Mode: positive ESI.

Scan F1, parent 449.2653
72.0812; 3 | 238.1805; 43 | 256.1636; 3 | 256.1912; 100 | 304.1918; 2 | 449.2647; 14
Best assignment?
Ion formula probably C24H37N2O6+. Class: Carboxylic acids and derivatives. It comes off at 367 s.
Annotated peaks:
  238.1805 = C14H24NO2+
  256.1912 = C14H26NO3+
  449.2647 = C24H37N2O6+ precursor

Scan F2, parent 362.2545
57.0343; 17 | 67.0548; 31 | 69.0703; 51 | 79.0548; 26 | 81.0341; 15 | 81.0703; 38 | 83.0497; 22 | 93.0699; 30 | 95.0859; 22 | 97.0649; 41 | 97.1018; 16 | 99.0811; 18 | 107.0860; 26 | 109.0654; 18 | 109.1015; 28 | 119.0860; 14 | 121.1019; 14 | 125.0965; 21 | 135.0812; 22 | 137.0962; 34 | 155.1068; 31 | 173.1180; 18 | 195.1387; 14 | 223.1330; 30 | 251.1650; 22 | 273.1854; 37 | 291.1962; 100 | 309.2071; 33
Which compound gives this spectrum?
Tentatively delta14-9-PhytoF, CCC(O)C=CC(O)C1CC(O)C(CCCCCCCC(=O)O)O1 or a related isomer (C18H32O6, [M+NH4]+). It comes off at 384 s.
Annotated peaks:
  57.0343 = C3H5O+
  67.0548 = C5H7+
  69.0703 = C5H9+
  79.0548 = C6H7+
  81.0341 = C5H5O+
  81.0703 = C6H9+
  83.0497 = C5H7O+
  93.0699 = C7H9+
  95.0859 = C7H11+
  97.0649 = C6H9O+
  97.1018 = C7H13+
  99.0811 = C6H11O+
  107.0860 = C8H11+
  109.0654 = C7H9O+
  109.1015 = C8H13+
  119.0860 = C9H11+
  121.1019 = C9H13+
  125.0965 = C8H13O+
  135.0812 = C9H11O+
  137.0962 = C9H13O+
  155.1068 = C9H15O2+
  173.1180 = C9H17O3+
  195.1387 = C12H19O2+
  251.1650 = C15H23O3+
  273.1854 = C18H25O2+
  291.1962 = C18H27O3+
  309.2071 = C18H29O4+
Chance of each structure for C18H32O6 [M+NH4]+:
  delta14-10-PhytoF, CCC(O)C=CC1OC(C(O)CCCCCCCC(=O)O)CC1O 0.12
  delta14-9-PhytoF, CCC(O)C=CC(O)C1CC(O)C(CCCCCCCC(=O)O)O1 0.06
  FA 18:2+4O, CCC(O)C1CC(O)C(C=CC(O)CCCCCCCC(=O)O)O1 0.06
  delta10-13-PhytoF, CCC1OC(C(O)C=CC(O)CCCCCCCC(=O)O)CC1O 0.05
  not listed 0.71

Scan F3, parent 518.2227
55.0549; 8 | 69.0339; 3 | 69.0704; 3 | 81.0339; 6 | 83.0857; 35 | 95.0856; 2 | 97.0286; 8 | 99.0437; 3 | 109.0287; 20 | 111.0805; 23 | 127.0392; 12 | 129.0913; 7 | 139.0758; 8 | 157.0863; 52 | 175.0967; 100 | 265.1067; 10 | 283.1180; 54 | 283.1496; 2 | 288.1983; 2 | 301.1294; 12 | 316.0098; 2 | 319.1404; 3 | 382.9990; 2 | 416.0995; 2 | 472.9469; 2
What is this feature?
Candidate ion formulas, none certain: C23H36NO12+, score 0.46. By mass alone: 157.0863 C8H13O3+, 139.0758 C8H11O2+, 129.0913 C7H13O2+, 127.0392 C6H7O3+, 111.0805 C7H11O+, 109.0287 C6H5O2+, 97.0286 C5H5O2+, 83.0857 C6H11+, 81.0339 C5H5O+, 55.0549 C4H7+. It comes off at 385 s.

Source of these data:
Acquired on: Q Exactive
Sample: extract: methanol-water 1:1; method: reverse phase C18, positive ESI, Q Exactive; material: Tomato
Project: Burger ingredients common human diet
Repository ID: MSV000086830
